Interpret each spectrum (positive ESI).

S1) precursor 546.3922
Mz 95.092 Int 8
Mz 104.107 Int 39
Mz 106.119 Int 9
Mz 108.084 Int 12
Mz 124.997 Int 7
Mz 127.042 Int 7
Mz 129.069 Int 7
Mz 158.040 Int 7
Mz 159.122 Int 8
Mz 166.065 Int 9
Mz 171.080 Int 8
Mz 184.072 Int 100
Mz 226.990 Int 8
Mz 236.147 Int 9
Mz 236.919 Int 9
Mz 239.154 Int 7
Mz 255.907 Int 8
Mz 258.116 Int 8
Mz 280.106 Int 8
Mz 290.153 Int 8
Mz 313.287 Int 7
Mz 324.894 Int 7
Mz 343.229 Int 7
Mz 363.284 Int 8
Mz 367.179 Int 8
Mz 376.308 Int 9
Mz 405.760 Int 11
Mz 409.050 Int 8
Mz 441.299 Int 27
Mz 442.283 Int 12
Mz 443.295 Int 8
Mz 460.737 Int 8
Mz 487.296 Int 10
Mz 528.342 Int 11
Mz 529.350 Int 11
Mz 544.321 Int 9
Ion formula probably C29H57NO6P+. Likely class: Glycerophospholipids. Eluted at 6.2 min.
Peak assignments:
363.284 = C23H39O3+
184.072 = C5H15NO4P+
171.080 = C12H11O+
166.065 = C12H8N+
129.069 = C10H9+
104.107 = C5H14NO+

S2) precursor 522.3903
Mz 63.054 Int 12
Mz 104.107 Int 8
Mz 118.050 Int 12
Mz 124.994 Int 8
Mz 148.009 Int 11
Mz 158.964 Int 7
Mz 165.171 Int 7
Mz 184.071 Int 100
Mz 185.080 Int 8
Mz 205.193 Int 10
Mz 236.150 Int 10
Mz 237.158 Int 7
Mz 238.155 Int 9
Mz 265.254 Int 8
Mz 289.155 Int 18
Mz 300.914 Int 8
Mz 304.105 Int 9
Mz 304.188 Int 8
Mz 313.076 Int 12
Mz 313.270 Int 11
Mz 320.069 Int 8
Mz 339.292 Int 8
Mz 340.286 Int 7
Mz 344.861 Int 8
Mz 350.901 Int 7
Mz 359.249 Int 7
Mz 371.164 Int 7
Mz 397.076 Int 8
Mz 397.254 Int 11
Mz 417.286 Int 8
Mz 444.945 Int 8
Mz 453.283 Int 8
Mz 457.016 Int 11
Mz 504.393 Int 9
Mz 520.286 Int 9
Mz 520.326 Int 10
Ion formula probably C27H57NO6P+. Eluted at 6.2 min.
Peak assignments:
340.286 = C20H38NO3+
313.270 = C19H37O3+
265.254 = C18H33O+
238.155 = C10H25NO3P+
237.158 = C11H26O3P+
205.193 = C15H25+
184.071 = C5H15NO4P+
118.050 = C4H8NO3+
104.107 = C5H14NO+

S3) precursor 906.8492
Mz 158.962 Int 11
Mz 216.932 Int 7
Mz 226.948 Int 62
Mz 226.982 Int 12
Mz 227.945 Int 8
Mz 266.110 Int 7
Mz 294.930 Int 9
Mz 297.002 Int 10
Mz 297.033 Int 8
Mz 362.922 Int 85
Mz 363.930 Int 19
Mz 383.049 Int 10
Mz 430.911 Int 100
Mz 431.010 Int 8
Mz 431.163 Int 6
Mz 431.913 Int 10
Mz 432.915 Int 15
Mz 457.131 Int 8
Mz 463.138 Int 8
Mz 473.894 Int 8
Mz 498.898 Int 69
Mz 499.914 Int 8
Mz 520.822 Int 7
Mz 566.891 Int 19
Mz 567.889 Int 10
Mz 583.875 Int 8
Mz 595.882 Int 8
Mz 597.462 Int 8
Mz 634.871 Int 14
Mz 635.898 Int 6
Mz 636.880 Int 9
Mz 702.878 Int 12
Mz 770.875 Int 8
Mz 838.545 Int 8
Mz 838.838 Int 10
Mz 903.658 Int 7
Ion formula probably C57H112NO6+. Some main peaks are unassigned, so the spectrum may be mixed. Eluted at 11.2 min.

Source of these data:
Organism listed for the study: Scleractinia
Instrument: maXis
Preparation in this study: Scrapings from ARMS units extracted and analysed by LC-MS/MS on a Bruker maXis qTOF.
Sample: setting: coral reef with pH gradient, Papua New Guinea; material: ARMS unit scrapings; method: maXis qTOF LC-MS
Study: Papua New Guinea pH gradient ARMS
Tags: marine, coral, ARMS
